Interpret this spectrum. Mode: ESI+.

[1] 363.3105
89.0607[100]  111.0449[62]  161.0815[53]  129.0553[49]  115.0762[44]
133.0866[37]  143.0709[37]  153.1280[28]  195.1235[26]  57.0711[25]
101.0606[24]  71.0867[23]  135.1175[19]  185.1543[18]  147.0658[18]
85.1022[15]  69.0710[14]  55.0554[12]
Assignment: [M+H]+ of C20H42O5; probably 3,6,9,12-Tetraoxatetracosan-1-ol, CCCCCCCCCCCCOCCOCCOCCOCCO or a near isomer. Estimated probability 0.76. Retention time: 705 s.
Ranked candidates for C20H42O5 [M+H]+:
- 3,6,9,12-Tetraoxatetracosan-1-ol, CCCCCCCCCCCCOCCOCCOCCOCCO (0.16)
- other (0.84)
Fragment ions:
- 55.0554 C4H7+
- 57.0711 C4H9+
- 69.0710 C5H9+
- 71.0867 C5H11+
- 85.1022 C6H13+
- 101.0606 C5H9O2+
- 111.0449 C6H7O2+
- 115.0762 C6H11O2+
- 129.0553 C6H9O3+
- 135.1175 C10H15+
- 143.0709 C7H11O3+
- 147.0658 C6H11O4+
- 153.1280 C10H17O+
- 161.0815 C7H13O4+
- 185.1543 C11H21O2+
- 195.1235 C8H19O5+

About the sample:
Listed for the study as a whole: Synechococcus, environmental samples
Instrument: Q Exactive
Method: Pos mode, MS2
Material: marine DOM
Data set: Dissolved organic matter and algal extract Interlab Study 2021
Tags: Marine water, Phytoplankton
Repository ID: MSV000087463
